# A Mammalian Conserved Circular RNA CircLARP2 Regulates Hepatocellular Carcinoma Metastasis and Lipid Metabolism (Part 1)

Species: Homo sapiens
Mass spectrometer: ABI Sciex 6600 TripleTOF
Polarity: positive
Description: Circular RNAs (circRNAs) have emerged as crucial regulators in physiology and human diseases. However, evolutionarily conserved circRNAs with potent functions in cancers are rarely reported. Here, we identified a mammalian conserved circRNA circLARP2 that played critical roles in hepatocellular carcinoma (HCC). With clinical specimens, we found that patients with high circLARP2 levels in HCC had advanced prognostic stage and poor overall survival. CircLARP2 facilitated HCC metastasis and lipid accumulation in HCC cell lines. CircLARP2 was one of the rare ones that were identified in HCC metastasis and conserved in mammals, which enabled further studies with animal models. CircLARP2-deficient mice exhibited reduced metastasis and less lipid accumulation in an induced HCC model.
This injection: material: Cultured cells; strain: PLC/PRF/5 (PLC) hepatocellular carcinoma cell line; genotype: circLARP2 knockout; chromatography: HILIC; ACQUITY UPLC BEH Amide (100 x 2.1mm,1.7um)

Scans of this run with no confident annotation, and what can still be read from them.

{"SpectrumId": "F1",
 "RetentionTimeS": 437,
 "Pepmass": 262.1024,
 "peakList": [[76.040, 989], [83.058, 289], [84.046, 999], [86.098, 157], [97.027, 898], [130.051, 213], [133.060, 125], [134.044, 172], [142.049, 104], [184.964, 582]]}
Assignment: Likely formula C9H15N3O6 ([M+H]+, ion C9H16N3O6+). Class: Carboxylic acids and derivatives. This scan alone may not settle the call.
Peak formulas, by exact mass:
142.049: C6H8NO3+ (C3H8N2O3 lost)
134.044: C4H8NO4+ (C5H8N2O2 lost)
133.060: C4H9N2O3+ (C5H7NO3 lost)
130.051: C5H8NO3+ (C4H8N2O3 lost)
86.098: C5H12N+ (C4H4N2O6 lost)
76.040: C2H6NO2+ (C7H10N2O4 lost)
Chance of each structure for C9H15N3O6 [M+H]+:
NC(CCC(=O)NCC(=O)NCC(=O)O)C(=O)O, p=17%
something else, p=83%

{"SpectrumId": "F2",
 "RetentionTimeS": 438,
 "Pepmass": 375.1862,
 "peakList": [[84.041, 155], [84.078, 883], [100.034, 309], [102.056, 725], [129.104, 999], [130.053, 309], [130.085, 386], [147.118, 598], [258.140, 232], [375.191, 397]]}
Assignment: Likely formula C15H26N4O7 ([M+H]+, ion C15H27N4O7+).

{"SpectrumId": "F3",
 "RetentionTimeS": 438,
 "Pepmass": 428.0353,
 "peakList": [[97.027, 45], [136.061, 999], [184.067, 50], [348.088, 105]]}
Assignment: [M+H]+ of C10H15N5O10P2; probably Adenosine 3',5'-diphosphate, Nc1ncnc2c1ncn2C1OC(COP(=O)(O)O)C(OP(=O)(O)O)C1O or a near isomer.
Chance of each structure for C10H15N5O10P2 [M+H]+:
Adenosine 3',5'-diphosphate, Nc1ncnc2c1ncn2C1OC(COP(=O)(O)O)C(OP(=O)(O)O)C1O, p=14%
Adenosine 5'-diphosphate, Nc1ncnc2c1ncn2C1OC(COP(=O)(O)OP(=O)(O)O)C(O)C1O, p=10%
adenosine-2'-5'-diphosphate, Nc1ncnc2c1ncn2C1OC(COP(=O)(O)O)C(O)C1OP(=O)(O)O, p=6%
something else, p=70%

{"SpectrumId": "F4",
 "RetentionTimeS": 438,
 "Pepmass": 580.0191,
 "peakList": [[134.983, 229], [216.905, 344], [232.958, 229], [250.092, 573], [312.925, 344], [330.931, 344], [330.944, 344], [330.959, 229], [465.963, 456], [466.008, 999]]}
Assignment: Likely inorganic or metal-containing ion.

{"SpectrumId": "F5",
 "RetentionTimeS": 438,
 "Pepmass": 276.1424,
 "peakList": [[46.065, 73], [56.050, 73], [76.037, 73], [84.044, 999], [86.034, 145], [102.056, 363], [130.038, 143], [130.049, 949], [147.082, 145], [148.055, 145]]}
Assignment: Low-mass fragments fit 102.056 C4H8NO2+, 84.044 C4H6NO+, 56.050 C3H6N+, 46.065 C2H8N+. The spectrum may be mixed.

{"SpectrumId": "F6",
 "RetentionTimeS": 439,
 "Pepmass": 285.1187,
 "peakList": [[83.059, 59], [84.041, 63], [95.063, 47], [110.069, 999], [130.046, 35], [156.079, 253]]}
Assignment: Best ion formula, uncertain: C11H17N4O5+. This spectrum alone may not be enough to confirm it.

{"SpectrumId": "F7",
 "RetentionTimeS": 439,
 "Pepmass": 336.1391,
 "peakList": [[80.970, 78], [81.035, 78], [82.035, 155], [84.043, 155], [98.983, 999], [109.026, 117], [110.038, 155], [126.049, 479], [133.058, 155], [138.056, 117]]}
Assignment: Best ion formula, uncertain: C12H22N3O8+. This scan alone may not settle the call. Some main peaks are unassigned, so the spectrum may be mixed. The spectrum may be mixed.

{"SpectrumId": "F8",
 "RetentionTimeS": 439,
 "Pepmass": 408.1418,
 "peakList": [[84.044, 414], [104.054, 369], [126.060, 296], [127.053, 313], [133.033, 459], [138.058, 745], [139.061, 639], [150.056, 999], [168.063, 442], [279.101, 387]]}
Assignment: Likely formula C15H25N3O8S ([M+H]+, ion C15H26N3O8S+).
Peak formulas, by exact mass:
279.101: C10H19N2O5S+ (C5H7NO3 lost)
150.056: C8H8NO2+
139.061: C4H11O5+
138.058: C4H12NO2S+
133.033: C5H9O2S+
104.054: C4H10NS+
84.044: C4H6NO+
Chance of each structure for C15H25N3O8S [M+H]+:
gamma-Glutamyl-gamma-glutamyl-methionine, CSCCC(NC(=O)CCC(NC(=O)CCC(N)C(=O)O)C(=O)O)C(=O)O, p=22%
Glu-Glu-Met, CSCCC(NC(=O)C(CCC(=O)O)NC(=O)C(N)CCC(=O)O)C(=O)O, p=9%
CSCCC(NC(=O)C(CCC(=O)O)NC(=O)CCC(N)C(=O)O)C(=O)O (in silico), p=5%
something else, p=64%

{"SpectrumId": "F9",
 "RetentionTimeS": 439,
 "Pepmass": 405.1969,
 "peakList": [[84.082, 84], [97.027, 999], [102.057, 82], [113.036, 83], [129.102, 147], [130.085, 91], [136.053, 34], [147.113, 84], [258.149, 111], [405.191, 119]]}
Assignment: Tentative formulas, best first: C16H29N4O8+ (score 0.20, explains 85%). Low-mass fragments fit 84.082 C5H10N+. The spectrum may be mixed.

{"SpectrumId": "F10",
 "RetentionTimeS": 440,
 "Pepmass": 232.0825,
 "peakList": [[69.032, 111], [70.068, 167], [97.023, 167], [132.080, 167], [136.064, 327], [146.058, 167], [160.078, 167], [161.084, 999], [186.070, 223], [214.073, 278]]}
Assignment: Best ion formula, uncertain: C10H10N5O2+. This ion alone may not settle the call.

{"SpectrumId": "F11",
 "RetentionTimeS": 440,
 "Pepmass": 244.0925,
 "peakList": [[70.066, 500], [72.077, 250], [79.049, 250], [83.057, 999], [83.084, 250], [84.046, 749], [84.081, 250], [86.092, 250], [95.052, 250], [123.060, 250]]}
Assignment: Best ion formula, uncertain: C9H14N3O5+. This ion alone may not settle the call.

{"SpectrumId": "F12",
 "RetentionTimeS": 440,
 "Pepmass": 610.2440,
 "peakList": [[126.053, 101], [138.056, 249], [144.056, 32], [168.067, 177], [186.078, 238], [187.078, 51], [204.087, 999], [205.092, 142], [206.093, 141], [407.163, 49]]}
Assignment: Best ion formula, uncertain: C24H40N3O15+. The spectrum may be mixed.
Peak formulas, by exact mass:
204.087: C8H14NO5+
126.053: C6H8NO2+
Chance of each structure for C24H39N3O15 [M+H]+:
CC(=O)NC1C(OC2C(CO)OC(OC3C4COC(O4)C(NC(C)=O)C3O)C(NC(C)=O)C2O)OC(CO)C(O)C1O, p=26%
CC(=O)NC1C(OC2C(CO)OC(OC3C(CO)OC4OC(C)=NC4C3O)C(NC(C)=O)C2O)OC(CO)C(O)C1O, p=10%
CC(=O)NC1C2OCC3OC(OCC4OC(OCC(O2)C(O)C1O)C(NC(C)=O)C(O)C4O)C(NC(C)=O)C(O)C3O, p=9%
something else, p=55%

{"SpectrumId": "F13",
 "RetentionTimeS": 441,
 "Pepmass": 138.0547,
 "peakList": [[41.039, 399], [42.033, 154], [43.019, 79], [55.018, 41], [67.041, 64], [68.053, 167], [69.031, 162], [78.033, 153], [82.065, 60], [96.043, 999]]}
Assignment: Ion formula C7H8NO2+; adduct and structure open. Some main peaks are unassigned, so the spectrum may be mixed.

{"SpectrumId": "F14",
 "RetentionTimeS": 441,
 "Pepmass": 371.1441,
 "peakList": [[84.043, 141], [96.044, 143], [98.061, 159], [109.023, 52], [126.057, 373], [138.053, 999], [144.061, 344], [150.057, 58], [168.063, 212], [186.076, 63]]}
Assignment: Likely formula C16H22N2O8 ([M+H]+, ion C16H23N2O8+).
Peak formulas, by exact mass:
186.076: C8H12NO4+ (C8H11NO4 lost)
98.061: C5H8NO+
96.044: C5H6NO+
84.043: C4H6NO+

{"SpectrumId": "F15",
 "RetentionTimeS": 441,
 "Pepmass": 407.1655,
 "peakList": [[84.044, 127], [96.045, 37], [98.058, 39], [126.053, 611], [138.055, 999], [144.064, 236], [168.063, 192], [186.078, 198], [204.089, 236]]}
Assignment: [M+H-H2O]+ of C16H28N2O11; best candidate, uncertain: NAGOS-2, CC(=O)NC1C(O)OC(CO)C(OC2OC(CO)C(O)C(O)C2NC(C)=O)C1O. Class: Organooxygen compounds.
Peak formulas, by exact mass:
144.064: C6H10NO3+
138.055: C7H8NO2+
126.053: C6H8NO2+
84.044: C4H6NO+
Chance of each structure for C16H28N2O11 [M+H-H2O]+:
NAGOS-2, CC(=O)NC1C(O)OC(CO)C(OC2OC(CO)C(O)C(O)C2NC(C)=O)C1O, p=69%
GlcpNAc-(1->3)-GalpNAc, CC(=O)NC1C(OC2C(O)C(CO)OC(O)C2NC(C)=O)OC(CO)C(O)C1O, p=7%
CC(=O)NC1C(O)OC(COC2OC(CO)C(O)C(O)C2NC(C)=O)C(O)C1O, p=3%
something else, p=21%
